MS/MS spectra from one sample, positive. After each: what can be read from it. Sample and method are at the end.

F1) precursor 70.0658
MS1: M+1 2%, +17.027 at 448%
53.0394:9[C4H5+ (loss of NH3)] 55.0424:1 68.0502:2 70.0659:100[precursor]
Best ion formula, uncertain: C4H8N+. (p = 0.63). Retention time: 17.3 min. CE 35.

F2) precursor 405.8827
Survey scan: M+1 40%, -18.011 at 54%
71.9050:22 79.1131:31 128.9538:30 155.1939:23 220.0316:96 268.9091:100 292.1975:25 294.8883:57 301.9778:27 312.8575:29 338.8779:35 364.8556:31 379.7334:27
Likely inorganic or metal-containing ion. (p = 0.65). Retention time: 18.2 min. CE 35.

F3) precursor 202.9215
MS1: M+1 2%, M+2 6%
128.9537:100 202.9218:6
Likely inorganic or metal-containing ion. (p = 0.80). Retention time: 17.1 min. CE 35.

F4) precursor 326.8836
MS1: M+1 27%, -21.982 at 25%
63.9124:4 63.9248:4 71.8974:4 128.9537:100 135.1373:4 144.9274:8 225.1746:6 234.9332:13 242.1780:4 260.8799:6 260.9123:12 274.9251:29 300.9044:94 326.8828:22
Likely inorganic or metal-containing ion. (p = 0.80). Retention time: 18.1 min. CE 35.

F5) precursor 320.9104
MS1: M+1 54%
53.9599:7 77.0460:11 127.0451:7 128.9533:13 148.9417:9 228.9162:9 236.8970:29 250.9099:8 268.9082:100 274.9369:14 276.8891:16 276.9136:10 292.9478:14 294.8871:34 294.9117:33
Likely inorganic or metal-containing ion. (p = 0.80). Retention time: 17.7 min. CE 35.

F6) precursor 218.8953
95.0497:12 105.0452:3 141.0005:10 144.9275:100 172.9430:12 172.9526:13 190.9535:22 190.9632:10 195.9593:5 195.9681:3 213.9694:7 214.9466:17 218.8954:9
Likely inorganic or metal-containing ion. (p = 0.80) The spectrum may be mixed. Retention time: 18.2 min. CE 35.

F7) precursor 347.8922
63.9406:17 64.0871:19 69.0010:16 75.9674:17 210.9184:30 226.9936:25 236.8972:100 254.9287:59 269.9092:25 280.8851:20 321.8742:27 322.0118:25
Likely inorganic or metal-containing ion. (p = 0.65). Retention time: 17.2 min. CE 35.

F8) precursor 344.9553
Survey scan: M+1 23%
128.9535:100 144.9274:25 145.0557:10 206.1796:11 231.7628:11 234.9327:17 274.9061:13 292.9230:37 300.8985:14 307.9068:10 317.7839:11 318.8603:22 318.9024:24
Likely inorganic or metal-containing ion. (p = 0.80). Retention time: 17.6 min. CE 35.

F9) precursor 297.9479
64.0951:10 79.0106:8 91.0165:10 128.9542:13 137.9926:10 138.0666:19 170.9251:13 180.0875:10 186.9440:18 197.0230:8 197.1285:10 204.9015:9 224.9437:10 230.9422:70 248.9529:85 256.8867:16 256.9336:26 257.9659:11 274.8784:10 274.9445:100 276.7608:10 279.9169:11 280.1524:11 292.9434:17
Likely inorganic or metal-containing ion. (p = 0.80) The spectrum may be mixed. Retention time: 17.8 min. CE 35.

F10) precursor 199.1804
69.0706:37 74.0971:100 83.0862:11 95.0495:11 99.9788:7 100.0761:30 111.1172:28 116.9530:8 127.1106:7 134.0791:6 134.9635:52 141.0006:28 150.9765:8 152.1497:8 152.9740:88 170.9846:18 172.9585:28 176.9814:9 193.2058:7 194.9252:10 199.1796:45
By mass alone: 111.1172 C8H15+, 100.0761 C5H10NO+, 83.0862 C6H11+. The spectrum may be mixed. Retention time: 17.5 min. CE 35.

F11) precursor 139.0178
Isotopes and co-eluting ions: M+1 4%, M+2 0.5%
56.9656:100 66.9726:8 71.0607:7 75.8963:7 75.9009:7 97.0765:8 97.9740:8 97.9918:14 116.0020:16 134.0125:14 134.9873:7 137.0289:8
No annotation. Retention time: 18.1 min. CE 35.

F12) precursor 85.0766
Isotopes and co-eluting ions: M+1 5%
58.0659:22[C3H8N+ (loss of HCN)] 60.9685:1 63.9280:1 68.0502:10[C4H6N+ (loss of NH3)] 85.0766:100[precursor]
Ion C4H9N2+, likely [M+H]+ of C4H8N2; structure open. (p = 0.71). Retention time: 17.8 min. CE 35.

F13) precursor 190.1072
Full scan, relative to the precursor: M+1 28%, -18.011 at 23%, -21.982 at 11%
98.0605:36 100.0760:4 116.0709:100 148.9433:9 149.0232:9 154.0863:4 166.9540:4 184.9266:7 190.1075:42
By mass alone: 116.0709 C5H10NO2+, 98.0605 C5H8NO+. Retention time: 17.5 min. CE 35.

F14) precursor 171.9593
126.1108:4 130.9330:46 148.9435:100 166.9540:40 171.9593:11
Likely inorganic or metal-containing ion. (p = 0.80). Retention time: 17.3 min. CE 35.

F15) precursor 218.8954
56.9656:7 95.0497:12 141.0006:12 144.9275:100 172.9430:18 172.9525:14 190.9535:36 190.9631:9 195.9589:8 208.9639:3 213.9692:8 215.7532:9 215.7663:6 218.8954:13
Likely inorganic or metal-containing ion. (p = 0.80) The spectrum may be mixed. Retention time: 17.2 min. CE 35.

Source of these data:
MS platform: Q Exactive
Sample metadata: setting: Puget Sound seawater, 8 m depth, summer; method: HILIC positive mode DDA; dose: 90 nM; time: 24 hours; latitude and longitude as deposited: 48.15 N, 123.01 W; material: marine particulate matter on filter; treatment: 13C7,15N-labelled homarine
Project: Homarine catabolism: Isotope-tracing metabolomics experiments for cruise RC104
